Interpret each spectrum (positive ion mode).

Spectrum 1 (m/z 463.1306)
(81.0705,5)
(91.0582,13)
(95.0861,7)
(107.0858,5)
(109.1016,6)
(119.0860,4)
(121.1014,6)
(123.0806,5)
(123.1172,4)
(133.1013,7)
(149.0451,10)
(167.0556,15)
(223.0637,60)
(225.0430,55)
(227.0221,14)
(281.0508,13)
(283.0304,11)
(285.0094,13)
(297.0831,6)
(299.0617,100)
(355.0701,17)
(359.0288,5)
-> Fragments with one fitting formula: 121.1014 C9H13+, 109.1016 C8H13+, 107.0858 C8H11+, 95.0861 C7H11+. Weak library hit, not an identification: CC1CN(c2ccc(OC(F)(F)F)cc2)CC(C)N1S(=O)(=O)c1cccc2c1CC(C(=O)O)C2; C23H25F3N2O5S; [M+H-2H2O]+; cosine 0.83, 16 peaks. RT 651 s.

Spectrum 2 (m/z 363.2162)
(81.0705,32) [C6H9+]
(93.0703,22) [C7H9+]
(95.0860,29) [C7H11+]
(107.0859,29) [C8H11+]
(109.1016,26) [C8H13+]
(119.0858,31) [C9H11+]
(121.1016,22) [C9H13+]
(133.1013,27)
(135.0807,22) [C9H11O+]
(159.1169,25) [C12H15+]
(187.1121,23) [C13H15O+]
(243.1378,22) [C16H19O2+]
(285.1487,31) [C18H21O3+ (C3H10O2 lost)]
(285.1852,37) [C19H25O2+ (C2H6O3 lost)]
(299.2008,22) [C20H27O2+ (CH2O2 + H2O lost)]
(303.1596,25) [C18H23O4+ (C3H8O lost)]
(313.1803,25) [C20H25O3+ (CH6O2 lost)]
(331.1538,23)
(331.1907,27) [C20H27O4+ (CH4O lost)]
(345.1689,33)
(345.2066,41) [C21H29O4+ (H2O lost)]
(363.2158,100) [C21H31O5+ (precursor)]
-> Ion C21H31O5+, likely [M+H]+ of C21H30O5; structure open. RT 548 s.
Ranked candidates for C21H30O5 [M+H]+: COC1CC2C3(C)CCC(OC3=O)C2(C)C23CCC(C(C)C)(C=C12)OO3, p=0.04 | ludongnin G, COC1OCC2(C)CCCC3(COC(=O)C45CC(CCC43)C(C)C5=O)C12, p=0.04 | 17,21-dihydroxy-5beta-pregnane-3,11,20-trione, CC12CCC(=O)CC1CCC1C2C(=O)CC2(C)C1CCC2(O)C(=O)CO, p=0.03 | not listed, p=0.89

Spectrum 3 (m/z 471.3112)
(81.0704,61) [C6H9+]
(85.1017,35) [C6H13+]
(93.0703,44) [C7H9+]
(95.0860,76) [C7H11+]
(105.0701,35) [C8H9+]
(107.0859,64) [C8H11+]
(109.1016,80) [C8H13+]
(117.0548,100) [C5H9O3+]
(119.0856,54) [C9H11+]
(121.1013,55) [C9H13+]
(123.0807,37) [C8H11O+]
(123.1170,46) [C9H15+]
(133.1014,46)
(145.1012,40) [C11H13+]
(147.0805,43) [C10H11O+]
(147.1168,41) [C11H15+]
(149.0961,40) [C10H13O+]
(157.1007,30) [C12H13+]
(159.1165,41) [C12H15+]
(163.1116,31) [C11H15O+]
(320.2312,34)
(439.2838,31) [C28H39O4+ (CH4O lost)]
-> Tentative composition C29H43O5+. This ion alone may not settle the call. RT 658 s.

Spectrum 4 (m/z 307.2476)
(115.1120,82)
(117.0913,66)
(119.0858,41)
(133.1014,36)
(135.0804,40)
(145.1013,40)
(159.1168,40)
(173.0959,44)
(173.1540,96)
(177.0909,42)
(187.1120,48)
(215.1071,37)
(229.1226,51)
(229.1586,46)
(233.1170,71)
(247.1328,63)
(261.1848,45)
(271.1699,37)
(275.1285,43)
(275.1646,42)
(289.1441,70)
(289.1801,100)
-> Composition C16H35O5+; not identified further. This ion alone may not settle the call. RT 541 s.

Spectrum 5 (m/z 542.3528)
(81.0705,1)
(85.0653,2)
(86.0969,5)
(87.0446,8) [C4H7O2+]
(93.0703,2)
(95.0497,1)
(95.0860,2)
(101.0599,1)
(104.1074,17)
(105.0704,1)
(107.0860,1)
(119.0855,1)
(121.1013,2)
(124.9999,2)
(131.0703,31) [C6H11O3+]
(133.1011,2)
(135.0805,1)
(145.0859,100) [C7H13O3+]
(184.0733,23) [C9H12O4+•]
(203.1278,2)
(524.3173,1)
(542.3539,3) [C25H52NO11+ (precursor)]
-> Ion C25H52NO11+, likely [M+NH4]+ of C25H48O11; structure open. A better scan would help confirm this. RT 583 s.

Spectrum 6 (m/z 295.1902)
(85.0654,13) [C5H9O+]
(95.0860,16) [C7H11+]
(109.1015,12) [C8H13+]
(121.1015,11) [C9H13+]
(133.1013,11)
(161.0961,21) [C11H13O+]
(162.0995,25)
(165.0910,22) [C10H13O2+]
(166.0580,11)
(179.1070,13) [C11H15O2+]
(203.1067,14)
(204.1101,30)
(207.1011,16) [C12H15O3+ (C5H12O lost)]
(219.1380,17) [C14H19O2+ (C3H8O2 lost)]
(221.1168,29) [C13H17O3+ (C4H10O lost)]
(221.1538,23) [C14H21O2+ (C3H6O2 lost)]
(222.1206,77)
(235.1695,11) [C15H23O2+ (C2H4O2 lost)]
(239.1276,13) [C13H19O4+ (C4H8 lost)]
(263.1644,100) [C16H23O3+ (CH4O lost)]
(263.1996,16)
(295.1917,20) [C17H27O4+ (precursor)]
-> Ion C17H27O4+, likely [M+H]+ of C17H26O4; structure open. RT 626 s.

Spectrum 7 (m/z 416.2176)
(81.0706,3)
(83.0862,8) [C6H11+]
(95.0861,4)
(99.0446,3)
(107.0862,3)
(109.1016,3)
(119.0859,3)
(123.0807,3)
(126.0916,11) [C7H12NO+]
(133.1012,3)
(135.0806,3)
(178.0862,12) [C10H12NO2+]
(208.0605,8) [C10H10NO4+]
(217.0979,8) [C12H13N2O2+]
(222.0761,18) [C11H12NO4+]
(259.1082,10) [C14H15N2O3+]
(291.1339,91) [C15H19N2O4+]
(349.1666,3)
(367.1776,4)
(375.1779,3)
(384.1911,10) [C21H26N3O4+ (CH4O lost)]
(416.2177,100) [C22H30N3O5+ (precursor)]
-> Ion C22H30N3O5+, likely [M+H]+ of C22H29N3O5; structure open. RT 511 s.

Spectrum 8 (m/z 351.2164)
(95.0860,76) [C7H11+]
(105.0703,49) [C8H9+]
(107.0859,93) [C8H11+]
(109.0651,48) [C7H9O+]
(109.1014,67) [C8H13+]
(119.0857,58) [C9H11+]
(121.1013,68) [C9H13+]
(123.0805,48) [C8H11O+]
(133.1014,57)
(145.1013,49) [C11H13+]
(159.1169,53) [C12H15+]
(167.1066,79) [C10H15O2+]
(171.1164,50) [C13H15+]
(185.1324,48) [C14H17+]
(245.1536,49) [C16H21O2+]
(259.1324,51)
(273.1834,53)
(287.2010,92) [C19H27O2+ (CH2O2 + H2O lost)]
(315.1960,60) [C20H27O3+ (2 H2O lost)]
(319.1538,53)
(333.2057,94) [C20H29O4+ (H2O lost)]
(351.2151,100) [C20H31O5+ (precursor)]
-> Composition C20H31O5+; not identified further. A better scan would help confirm this. RT 543 s.

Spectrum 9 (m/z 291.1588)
(95.0860,18) [C7H11+]
(107.0859,20) [C8H11+]
(119.0859,16) [C9H11+]
(143.0856,16) [C11H11+]
(145.1012,17) [C11H13+]
(149.0963,29) [C10H13O+]
(157.1012,20) [C12H13+]
(159.1168,17) [C12H15+]
(171.1167,21) [C13H15+]
(185.1321,17) [C14H17+]
(189.1277,16) [C13H17O+]
(199.1115,15) [C14H15O+ (C3H8O3 lost)]
(213.1275,26) [C15H17O+ (C2H6O3 lost)]
(217.1218,20) [C14H17O2+ (C3H6O2 lost)]
(231.1012,23) [C14H15O3+ (C3H8O lost)]
(231.1374,32) [C15H19O2+ (C2H4O2 lost)]
(245.1533,24) [C16H21O2+ (CH2O2 lost)]
(255.1741,21)
(259.1331,23) [C16H19O3+ (CH4O lost)]
(273.1487,38) [C17H21O3+ (H2O lost)]
(273.1847,55)
(291.1582,100) [C17H23O4+ (precursor)]
-> Composition C17H23O4+; not identified further. RT 493 s.

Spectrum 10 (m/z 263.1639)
(105.0703,19) [C8H9+]
(107.0858,16) [C8H11+]
(119.0857,22) [C9H11+]
(133.1012,19)
(143.0854,18) [C11H11+]
(147.1167,18) [C11H15+]
(157.1012,22) [C12H13+]
(161.0960,23) [C11H13O+]
(171.1168,16) [C13H15+ (C3H8O3 lost)]
(175.1117,20) [C12H15O+ (C4H8O2 lost)]
(185.0962,25) [C13H13O+ (C3H10O2 lost)]
(185.1324,21) [C14H17+ (C2H6O3 lost)]
(189.0912,23) [C12H13O2+ (C4H10O lost)]
(189.1273,25) [C13H17O+ (C3H6O2 lost)]
(203.1066,51) [C13H15O2+ (C3H8O lost)]
(203.1430,49) [C14H19O+ (C2H4O2 lost)]
(217.1586,22) [C15H21O+ (CH2O2 lost)]
(231.1019,53)
(231.1383,37) [C15H19O2+ (CH4O lost)]
(245.1177,21)
(245.1540,35) [C16H21O2+ (H2O lost)]
(263.1646,100) [C16H23O3+ (precursor)]
-> Composition C16H23O3+; not identified further. RT 556 s.

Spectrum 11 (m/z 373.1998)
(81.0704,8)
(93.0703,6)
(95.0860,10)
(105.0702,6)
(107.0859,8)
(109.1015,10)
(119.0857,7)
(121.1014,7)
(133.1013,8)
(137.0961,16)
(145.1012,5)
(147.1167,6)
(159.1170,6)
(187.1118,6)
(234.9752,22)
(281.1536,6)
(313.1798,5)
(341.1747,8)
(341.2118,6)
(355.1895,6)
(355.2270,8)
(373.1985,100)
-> Losses from the precursor: H2O to 355.1895, CH4O to 341.1747, C2H4O2 to 313.1798. Fragments with one fitting formula: 159.1170 C12H15+, 147.1167 C11H15+, 145.1012 C11H13+, 137.0961 C9H13O+, 121.1014 C9H13+, 119.0857 C9H11+, 109.1015 C8H13+, 107.0859 C8H11+, 105.0702 C8H9+, 95.0860 C7H11+, 93.0703 C7H9+, 81.0704 C6H9+. RT 610 s.

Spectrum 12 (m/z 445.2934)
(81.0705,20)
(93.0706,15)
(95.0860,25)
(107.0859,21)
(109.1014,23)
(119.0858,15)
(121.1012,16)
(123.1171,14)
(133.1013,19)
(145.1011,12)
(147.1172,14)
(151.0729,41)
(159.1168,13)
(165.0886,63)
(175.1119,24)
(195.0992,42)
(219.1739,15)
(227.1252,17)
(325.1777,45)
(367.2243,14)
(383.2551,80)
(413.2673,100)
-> Losses from the precursor: CH4O to 413.2673. Fragments with one fitting formula: 159.1168 C12H15+, 147.1172 C11H15+, 145.1011 C11H13+, 123.1171 C9H15+, 121.1012 C9H13+, 119.0858 C9H11+, 109.1014 C8H13+, 107.0859 C8H11+, 95.0860 C7H11+. Candidate ion formulas, none certain: C25H42NaO5+ 0.10. RT 646 s.

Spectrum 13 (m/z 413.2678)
(81.0705,43) [C6H9+]
(93.0704,18) [C7H9+]
(95.0860,45) [C7H11+]
(105.0704,29) [C8H9+]
(107.0857,30) [C8H11+]
(109.1015,57) [C8H13+]
(119.0859,37) [C9H11+]
(121.1014,37) [C9H13+]
(123.0807,20) [C8H11O+]
(123.1170,24) [C9H15+]
(133.1012,36)
(135.1167,27) [C10H15+]
(145.1015,26) [C11H13+]
(147.1169,23) [C11H15+]
(157.1013,19) [C12H13+]
(159.1169,24) [C12H15+]
(165.0888,50)
(175.1117,28) [C12H15O+]
(325.1775,45)
(383.2557,52)
(395.2531,25)
(413.2691,100) [C26H37O4+ (precursor)]
-> Tentative composition C26H37O4+. RT 646 s.

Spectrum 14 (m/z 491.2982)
(81.0704,4) [C6H9+]
(93.0703,2) [C7H9+]
(95.0860,5) [C7H11+]
(104.1074,11)
(105.1107,3)
(107.0859,4) [C8H11+]
(109.0651,2) [C7H9O+]
(109.1014,5) [C8H13+]
(117.0912,4) [C6H13O2+]
(119.0857,4) [C9H11+]
(121.1010,4) [C9H13+]
(123.0808,2) [C8H11O+]
(133.1009,3)
(135.0806,2) [C9H11O+]
(135.1168,3) [C10H15+]
(145.1008,2) [C11H13+]
(147.1164,3) [C11H15+]
(159.1171,2) [C12H15+]
(331.1521,4) [C17H24NaO5+]
(345.1664,3)
(405.1884,2) [C20H30NaO7+ (C6H14 lost)]
(491.2997,100) [C26H44NaO7+ (precursor)]
-> Composition C26H44NaO7+; not identified further. This ion alone may not settle the call. RT 638 s.

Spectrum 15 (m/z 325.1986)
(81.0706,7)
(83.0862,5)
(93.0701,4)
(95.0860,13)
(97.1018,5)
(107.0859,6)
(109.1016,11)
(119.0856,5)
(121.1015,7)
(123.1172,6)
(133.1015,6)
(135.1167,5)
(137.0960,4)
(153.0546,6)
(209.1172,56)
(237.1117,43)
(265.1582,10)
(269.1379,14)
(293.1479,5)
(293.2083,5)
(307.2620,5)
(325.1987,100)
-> Tentative composition C16H30NaO5+. A better scan would help confirm this. RT 643 s.

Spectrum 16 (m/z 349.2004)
(81.0706,22) [C6H9+]
(93.0705,20) [C7H9+]
(95.0860,24) [C7H11+]
(107.0860,25) [C8H11+]
(109.1015,21) [C8H13+]
(121.1015,20) [C9H13+]
(123.1171,20) [C9H15+]
(133.1014,21)
(145.1014,19) [C11H13+]
(151.1119,26) [C10H15O+]
(229.1231,21) [C15H17O2+]
(257.1555,20)
(257.1916,24)
(271.1711,30)
(285.1868,27)
(289.1818,24)
(299.1661,22)
(303.1976,21)
(313.1818,26)
(317.1768,34)
(331.1921,37)
(349.2014,100) [C20H29O5+ (precursor)]
-> Ion C20H29O5+, likely [M+H]+ of C20H28O5; structure open. RT 569 s.

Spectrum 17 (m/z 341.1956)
(81.0705,6) [C6H9+]
(85.0290,8) [C4H5O2+]
(95.0860,7) [C7H11+]
(107.0858,5) [C8H11+]
(109.1014,5) [C8H13+]
(113.0237,8) [C5H5O3+]
(119.0858,6) [C9H11+]
(121.1013,6) [C9H13+]
(133.1013,5)
(141.0910,5) [C8H13O2+]
(151.0391,5) [C8H7O3+]
(179.1064,6) [C11H15O2+]
(197.1534,13) [C12H21O2+]
(207.1015,100) [C12H15O3+]
(235.0961,40)
(253.1061,41)
(254.1303,5)
(267.1220,17) [C14H19O5+ (C4H10O lost)]
(267.1406,8)
(285.1330,6) [C14H21O6+ (C4H8 lost)]
(309.1485,6)
(323.2004,5)
-> Ion C18H29O6+, likely [M+H]+ of C18H28O6; structure open. RT 591 s.

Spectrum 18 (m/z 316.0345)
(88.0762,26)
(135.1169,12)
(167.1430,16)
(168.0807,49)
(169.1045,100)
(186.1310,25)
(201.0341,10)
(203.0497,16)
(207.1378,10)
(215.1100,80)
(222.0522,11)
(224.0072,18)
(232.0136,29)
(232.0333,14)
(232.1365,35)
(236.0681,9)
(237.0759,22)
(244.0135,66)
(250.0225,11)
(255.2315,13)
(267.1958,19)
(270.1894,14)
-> Composition C14H10ClF3NO2+; not identified further. Some main peaks are unassigned, so the spectrum may be mixed. RT 592 s.

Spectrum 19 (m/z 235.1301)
(95.0861,6) [C7H11+]
(105.0703,6) [C8H9+]
(107.0859,5) [C8H11+]
(119.0858,9) [C9H11+]
(133.1012,9)
(147.0806,6) [C10H11O+ (C2H9NaO2 lost)]
(147.1169,9) [C11H15+ (CH5NaO3 lost)]
(151.0754,7) [C9H11O2+ (C3H9NaO lost)]
(157.1012,8) [C12H13+ (H7NaO3 lost)]
(161.0962,11) [C11H13O+ (CH7NaO2 lost)]
(161.1327,5) [C12H17+ (H3NaO3 lost)]
(175.1119,18) [C12H15O+ (H5NaO2 lost)]
(175.1479,8)
(183.1018,4) [C10H15O3+ (C2H5Na lost)]
(189.1275,9)
(189.1636,5)
(203.1068,11)
(207.1379,8)
(217.0869,5)
(217.1223,10)
(217.1582,9)
(235.1310,100) [C12H20NaO3+ (precursor)]
-> Ion C12H20NaO3+, likely [M+Na]+ of C12H20O3; structure open. A better scan would help confirm this. RT 506 s.

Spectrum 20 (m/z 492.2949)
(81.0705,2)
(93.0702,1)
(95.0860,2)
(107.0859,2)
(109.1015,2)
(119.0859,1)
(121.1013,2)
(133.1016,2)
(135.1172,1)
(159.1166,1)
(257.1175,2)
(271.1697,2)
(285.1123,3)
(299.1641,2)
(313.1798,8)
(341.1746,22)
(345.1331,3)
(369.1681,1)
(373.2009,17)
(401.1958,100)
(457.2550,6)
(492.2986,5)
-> Ion C27H42NO7+, likely [M+NH4]+ of C27H38O7; structure open. Some main peaks are unassigned, so the spectrum may be mixed. RT 644 s.

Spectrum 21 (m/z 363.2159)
(81.0704,20) [C6H9+]
(93.0704,17) [C7H9+]
(95.0861,24) [C7H11+]
(105.0702,15) [C8H9+]
(107.0859,25) [C8H11+]
(109.1015,20) [C8H13+]
(119.0857,22) [C9H11+]
(121.1015,21) [C9H13+]
(133.1014,18)
(137.0962,21) [C9H13O+]
(145.1012,19) [C11H13+]
(159.1168,17) [C12H15+]
(161.0962,16) [C11H13O+]
(200.1282,87)
(201.1315,100)
(257.1541,15) [C17H21O2+]
(271.1697,17) [C18H23O2+ (C3H8O3 lost)]
(285.1851,24) [C19H25O2+ (C2H6O3 lost)]
(299.1648,23) [C19H23O3+ (C2H8O2 lost)]
(313.1802,22) [C20H25O3+ (CH6O2 lost)]
(331.1902,48) [C20H27O4+ (CH4O lost)]
(363.2178,57) [C21H31O5+ (precursor)]
-> Composition C21H31O5+; not identified further. RT 599 s.

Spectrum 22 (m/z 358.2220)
(81.0704,24) [C6H9+]
(95.0860,29) [C7H11+]
(107.0859,29) [C8H11+]
(109.1015,27) [C8H13+]
(111.0444,100) [C6H7O2+]
(121.1014,26) [C9H13+]
(161.0963,27) [C11H13O+]
(199.1119,26)
(213.1278,48) [C15H17O+]
(217.1223,46)
(231.1378,54) [C15H19O2+]
(241.1226,31) [C16H17O2+]
(245.1541,45) [C16H21O2+]
(259.1328,33) [C16H19O3+ (C2H13NO3 lost)]
(263.1646,31) [C16H23O3+ (C2H9NO3 lost)]
(273.1486,34) [C17H21O3+ (CH11NO3 lost)]
(277.1462,27)
(277.1789,25)
(291.1589,74) [C17H23O4+ (CH9NO2 lost)]
(305.1750,41) [C18H25O4+ (2 H2O + NH3 lost)]
(309.1696,44) [C17H25O5+ (CH7NO lost)]
(323.1890,43)
-> Tentative composition C18H32NO6+. RT 488 s.

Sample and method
Source given for the study: environmental samples
Acquired on: Q Exactive
Preparation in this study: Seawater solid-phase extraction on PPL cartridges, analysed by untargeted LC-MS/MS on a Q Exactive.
Material: coastal sea water DOM
Extract: PPL solid-phase extraction
Title: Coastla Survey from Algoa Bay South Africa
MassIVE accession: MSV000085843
